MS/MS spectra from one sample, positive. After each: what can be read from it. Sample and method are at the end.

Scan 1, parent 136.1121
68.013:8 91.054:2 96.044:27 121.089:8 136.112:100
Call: Composition C9H14N+; not identified further. Elutes at 3.9 min.

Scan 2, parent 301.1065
53.068:6 131.091:8 213.019:11 231.029:34[C12H7O5+ loss of C5H10] 241.086:10[C15H13O3+ loss of C2H4O2] 249.040:36 301.106:100[C17H17O5+ precursor]
Call: Tentative composition C17H17O5+. This ion alone may not settle the call. Confidence 0.54. Elutes at 4.0 min.

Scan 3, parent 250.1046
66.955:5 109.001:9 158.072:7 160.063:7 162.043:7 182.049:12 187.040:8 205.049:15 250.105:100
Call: Composition C11H17NNaO4+; not identified further. This ion alone may not settle the call. Elutes at 4.2 min.

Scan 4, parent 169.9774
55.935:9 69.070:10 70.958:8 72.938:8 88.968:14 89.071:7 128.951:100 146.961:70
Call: Reads as inorganic or metal-containing ion. Confidence 0.80. Elutes at 4.5 min.

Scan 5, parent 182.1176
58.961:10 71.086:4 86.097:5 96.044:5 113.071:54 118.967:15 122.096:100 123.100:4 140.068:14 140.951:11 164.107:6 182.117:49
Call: Likely formula C10H15NO2 ([M+H]+, ion C10H16NO2+). Elutes at 4.1 min.

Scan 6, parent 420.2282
83.086:4[C6H11+] 295.144:100[C18H19N2O2+] 296.146:11 420.228:11[C25H30N3O3+ precursor]
Call: Tentative composition C25H30N3O3+. Confidence 0.71. Elutes at 3.8 min.

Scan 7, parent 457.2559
224.136:4 232.122:22 247.109:5 248.114:6 250.133:5[C16H19NaO+•] 273.088:5 275.128:16[C16H19O4+] 353.249:7[C24H33O2+] 371.259:36[C24H35O3+ loss of CH3NaO3] 389.270:6 435.981:4 439.246:30[C25H36NaO5+ loss of H2O] 446.029:4 457.256:100[C25H38NaO6+ precursor]
Call: Composition C25H38NaO6+; not identified further. A better scan would help confirm this. Confidence 0.93. Elutes at 4.2 min.

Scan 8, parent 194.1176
58.066:20[C3H8N+] 71.952:17 107.049:3[C7H7O+ loss of C4H9NO] 111.968:5 112.978:6 130.989:7 135.044:61[C8H7O2+ loss of C3H9N] 136.048:3 194.118:100[C11H16NO2+ precursor]
Call: Likely formula C11H16NO2 ([M]+, ion C11H16NO2+). Confidence 0.81. Elutes at 4.3 min.
Candidates for C11H16NO2 [M]+, with the chance of each: 0.48 (4-carboxyphenyl)methyl-trimethylazanium, C[N+](C)(C)Cc1ccc(C(=O)O)cc1 | 0.03 (3-carboxyphenyl)methyl-trimethylazanium, C[N+](C)(C)Cc1cccc(C(=O)O)c1 | 0.49 none of these

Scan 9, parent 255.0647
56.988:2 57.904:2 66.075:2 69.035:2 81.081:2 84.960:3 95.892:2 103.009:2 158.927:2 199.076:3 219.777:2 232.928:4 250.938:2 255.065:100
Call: Composition C15H11O4+; not identified further. A better scan would help confirm this. Elutes at 3.6 min.

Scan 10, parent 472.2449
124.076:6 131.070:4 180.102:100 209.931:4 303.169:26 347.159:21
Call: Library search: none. Ranked ion formulas (unconfirmed): C25H34N3O6+, score 0.09. Low-mass fragments fit 124.076 C7H10NO+. Elutes at 3.8 min.

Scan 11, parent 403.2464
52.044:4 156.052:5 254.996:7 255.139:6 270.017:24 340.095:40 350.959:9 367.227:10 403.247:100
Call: Tentative composition C24H35O5+. A better scan would help confirm this. Elutes at 4.0 min.

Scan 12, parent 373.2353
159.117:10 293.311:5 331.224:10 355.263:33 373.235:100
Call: Tentative composition C21H34NaO4+. A better scan would help confirm this. Elutes at 4.3 min.

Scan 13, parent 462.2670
107.086:24[C8H11+] 126.022:100[C2H8NO3S+] 145.101:24[C11H13+] 147.117:28[C11H15+] 159.117:27[C12H15+] 161.133:24[C12H17+] 199.148:28[C15H19+] 209.132:34[C16H17+] 227.143:25[C16H19O+] 227.179:29[C17H23+] 255.210:81[C19H27+] 319.242:40[C24H31+] 337.253:70[C24H33O+] 462.267:53[C26H40NO4S+ precursor]
Call: Tentative composition C26H40NO4S+. Confidence 0.64. Elutes at 4.1 min.

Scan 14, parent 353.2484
81.070:10[C6H9+] 87.010:5 93.070:7[C7H9+] 135.084:5 157.102:7[C12H13+] 171.117:6[C13H15+] 197.133:9[C15H17+] 243.137:11[C16H19O2+] 271.087:5 307.244:5 320.344:6 335.237:24[C24H31O+ loss of H2O] 341.677:7 353.250:100[C24H33O2+ precursor]
Call: Tentative composition C24H33O2+. A better scan would help confirm this. Confidence 0.85. Elutes at 4.2 min.
Candidates for C24H36O4 [M+H-2H2O]+, with the chance of each: 0.25 3,12-Diketocholanic acid, CC(CCC(=O)O)C1CCC2C3CCC4CC(=O)CCC4(C)C3CC(=O)C12C | 0.05 3,7-Diketocholanic acid, CC(CCC(=O)O)C1CCC2C3C(=O)CC4CC(=O)CCC4(C)C3CCC12C | 0.70 none of these

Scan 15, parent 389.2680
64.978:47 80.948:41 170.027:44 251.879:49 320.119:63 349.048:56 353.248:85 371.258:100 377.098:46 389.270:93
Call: Tentative composition C24H37O4+. Elutes at 4.0 min.

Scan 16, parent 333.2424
107.086:5[C8H11+] 121.101:6[C9H13+] 131.085:5[C10H11+] 135.117:8[C10H15+] 145.101:6[C11H13+] 147.117:4[C11H15+] 159.117:5[C12H15+] 161.133:5[C12H17+] 189.128:4[C13H17O+] 257.164:4 267.210:6[C20H27+ loss of CH6O3] 285.221:12[C20H29O+ loss of CH4O2] 297.221:9[C21H29O+ loss of 2 H2O] 333.242:100[C21H33O3+ precursor]
Call: [M+H]+ of C21H32O3; a weak lead is Alfaxalone, CC(=O)C1CCC2C3CCC4CC(O)CCC4(C)C3C(=O)CC12C or something close to it. Confidence 0.63. Elutes at 3.9 min.
Candidates for C21H32O3 [M+H]+, with the chance of each: 0.47 Alfaxalone, CC(=O)C1CCC2C3CCC4CC(O)CCC4(C)C3C(=O)CC12C | 0.06 CC(=O)C1CCC2C3CCC4CC(O)CCC4(C)C3C3OC3C12C | 0.47 none of these

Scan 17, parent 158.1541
69.034:4[C4H5O+ loss of C5H15N] 70.065:17[C4H8N+ loss of C5H12O] 71.049:3[C4H7O+ loss of C5H13N] 71.086:18[C5H11+ loss of C4H9NO] 86.060:5[C4H8NO+ loss of C5H12] 88.076:34[C4H10NO+ loss of C5H10] 97.029:26 98.032:15 114.055:7 115.058:4 116.107:5[C6H14NO+ loss of C3H6] 129.066:5 130.070:3 158.154:100[C9H20NO+ precursor]
Call: Likely formula C9H19NO ([M+H]+, ion C9H20NO+). Confidence 0.87. Elutes at 3.9 min.

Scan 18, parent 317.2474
60.953:5 81.070:6[C6H9+] 85.064:5[C5H9O+] 95.086:11[C7H11+] 107.086:7[C8H11+] 135.117:7[C10H15+] 149.133:8[C11H17+] 257.129:25 285.124:9 317.247:100[C21H33O2+ precursor]
Call: Tentative composition C21H33O2+. Confidence 0.85. Elutes at 4.1 min.
Candidates for C21H32O2 [M+H]+, with the chance of each: 0.11 COC(=O)C1=CC2CCC3C4CCCC4(C)CCC3C2(C)CC1 | 0.09 CC12CCCC1C1CCC3=CC4(CCC3(C)C1CC2)OCCO4 | 0.08 pregnenolone, CC(=O)C1CCC2C3CC=C4CC(O)CCC4(C)C3CCC12C | 0.05 3-Ethynyl-5alpha-androstane-3beta,17beta-diol, C#CC1(O)CCC2(C)C(CCC3C4CCC(O)C4(C)CCC32)C1 | 0.04 COC(=O)C1CCC2(C)C(=CCC3C4CCCC4(C)CCC32)C1 | 0.63 none of these

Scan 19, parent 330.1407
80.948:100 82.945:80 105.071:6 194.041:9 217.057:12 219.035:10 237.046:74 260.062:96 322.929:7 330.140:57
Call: Composition C12H20N5O6+; not identified further. This ion alone may not settle the call. Much of the strong signal is not assigned to this ion. Elutes at 4.0 min.

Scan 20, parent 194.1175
58.066:20[C3H8N+] 71.952:17 107.049:4[C7H7O+ loss of C4H9NO] 111.968:4 112.978:5 130.989:6 135.044:64[C8H7O2+ loss of C3H9N] 194.117:100[C11H16NO2+ precursor]
Call: Likely formula C11H16NO2 ([M]+, ion C11H16NO2+). Confidence 0.81. Elutes at 3.7 min.
Candidates for C11H16NO2 [M]+, with the chance of each: 0.48 (4-carboxyphenyl)methyl-trimethylazanium, C[N+](C)(C)Cc1ccc(C(=O)O)cc1 | 0.03 (3-carboxyphenyl)methyl-trimethylazanium, C[N+](C)(C)Cc1cccc(C(=O)O)c1 | 0.49 none of these

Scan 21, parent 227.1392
69.034:4[C4H5O+] 86.060:6[C4H8NO+] 97.028:16[C5H5O2+] 114.055:7[C5H8NO2+] 129.066:12[C5H9N2O2+ loss of C6H10O] 157.061:100[C6H9N2O3+ loss of C5H10] 227.139:7[C11H19N2O3+ precursor]
Call: [M+H]+ of C11H18N2O3, probably pentobarbital, CCCC(C)C1(CC)C(=O)NC(=O)NC1=O. Confidence 0.74. Elutes at 4.1 min.
Candidates for C11H18N2O3 [M+H]+, with the chance of each: 0.74 pentobarbital, CCCC(C)C1(CC)C(=O)NC(=O)NC1=O | 0.26 none of these

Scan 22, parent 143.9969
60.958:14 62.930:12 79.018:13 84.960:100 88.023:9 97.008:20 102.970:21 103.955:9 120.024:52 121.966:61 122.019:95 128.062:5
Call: Reads as inorganic or metal-containing ion. A better scan would help confirm this. Confidence 0.78. Elutes at 4.3 min.

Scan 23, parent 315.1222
107.049:12[C7H7O+] 108.044:7 109.048:10 133.065:100[C9H9O+] 142.116:7 149.060:7[C9H9O2+] 156.077:22 157.080:12 158.007:9 159.011:8 165.054:9[C9H9O3+] 246.108:8 279.104:9 297.111:22
Call: [M+H]+ of C18H18O5; a weak lead is 4'-Hydroxyenterolactone, O=C1OCC(Cc2ccc(O)c(O)c2)C1Cc1cccc(O)c1 or something close to it. Confidence 0.52. Elutes at 3.6 min.
Candidates for C18H18O5 [M+H]+, with the chance of each: 0.30 5-Hydroxyenterolactone, O=C1OCC(Cc2cccc(O)c2)C1Cc1cc(O)cc(O)c1 | 0.12 6-Hydroxyenterolactone, O=C1OCC(Cc2cccc(O)c2)C1Cc1cc(O)ccc1O | 0.07 4'-Hydroxyenterolactone, O=C1OCC(Cc2ccc(O)c(O)c2)C1Cc1cccc(O)c1 | 0.06 4-Hydroxyenterolactone, O=C1OCC(Cc2cccc(O)c2)C1Cc1ccc(O)c(O)c1 | 0.05 2-Hydroxyenterolactone, O=C1OCC(Cc2cccc(O)c2)C1Cc1cccc(O)c1O | 0.40 none of these

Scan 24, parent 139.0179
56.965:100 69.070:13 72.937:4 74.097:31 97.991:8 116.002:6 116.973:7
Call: Reads as inorganic or metal-containing ion. Confidence 0.80. Elutes at 4.3 min.

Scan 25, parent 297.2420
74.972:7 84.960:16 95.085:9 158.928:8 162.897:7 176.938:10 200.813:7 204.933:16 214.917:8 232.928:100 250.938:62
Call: Reads as inorganic or metal-containing ion. Confidence 0.80. Elutes at 4.4 min.

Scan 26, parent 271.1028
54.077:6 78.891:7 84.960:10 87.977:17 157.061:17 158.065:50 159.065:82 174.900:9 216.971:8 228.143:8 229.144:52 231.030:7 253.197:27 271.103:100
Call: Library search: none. No confident formula. Low-mass fragments fit 157.061 C6H9N2O3+. Elutes at 4.0 min.

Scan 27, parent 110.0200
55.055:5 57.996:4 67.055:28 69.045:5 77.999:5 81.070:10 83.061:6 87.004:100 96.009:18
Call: Likely magnesium adduct ion: MgC2H4N3O+. A better scan would help confirm this. Confidence 0.90. Elutes at 3.7 min.

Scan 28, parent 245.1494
57.070:8[C4H9+] 61.040:66 69.070:59[C5H9+] 71.086:14[C5H11+] 86.096:7[C5H12N+] 87.019:7[C2H3N2O2+] 87.080:6[C5H11O+] 111.117:37[C8H15+] 139.112:100[C9H15O+] 156.138:22[C9H18NO+ loss of C2H3NO3] 157.122:22[C9H17O2+ loss of C2H4N2O2] 199.144:9[C10H19N2O2+ loss of CH2O2] 227.139:11[C11H19N2O3+ loss of H2O] 245.149:6[C11H21N2O4+ precursor]
Call: [M+H]+ of C11H20N2O4; best candidate, uncertain: 2-(carbamoylcarbamoyl)-2-ethyl-3-methylhexanoic acid, CCCC(C)C(CC)(C(=O)O)C(=O)NC(N)=O. Confidence 0.67. Elutes at 4.2 min.
Candidates for C11H20N2O4 [M+H]+, with the chance of each: 0.67 2-(carbamoylcarbamoyl)-2-ethyl-3-methylhexanoic acid, CCCC(C)C(CC)(C(=O)O)C(=O)NC(N)=O | 0.33 none of these

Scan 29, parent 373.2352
103.130:1 172.964:1 220.086:1 355.226:13[C21H32NaO3+ loss of H2O] 355.266:2 373.235:100[C21H34NaO4+ precursor]
Call: Tentative composition C21H34NaO4+. Confidence 0.89. Elutes at 3.9 min.
Candidates for C21H34O4 [M+Na]+, with the chance of each: 0.12 CCCCCC(C)(O)C=CC1CCC(=O)C1CC=CCCCC(=O)O | 0.04 CCCCCC(C)(O)C=CC1C(O)=CC(O)C1CC=CCCCC=O | 0.84 none of these

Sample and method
Sample origin: Rattus
MS platform: Q Exactive
Study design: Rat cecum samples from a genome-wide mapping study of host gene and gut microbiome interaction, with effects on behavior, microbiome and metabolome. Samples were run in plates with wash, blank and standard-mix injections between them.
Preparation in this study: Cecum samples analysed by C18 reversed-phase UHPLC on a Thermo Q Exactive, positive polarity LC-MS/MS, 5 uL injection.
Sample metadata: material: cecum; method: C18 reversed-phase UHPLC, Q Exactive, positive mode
Project: SEED - Rat Cecum
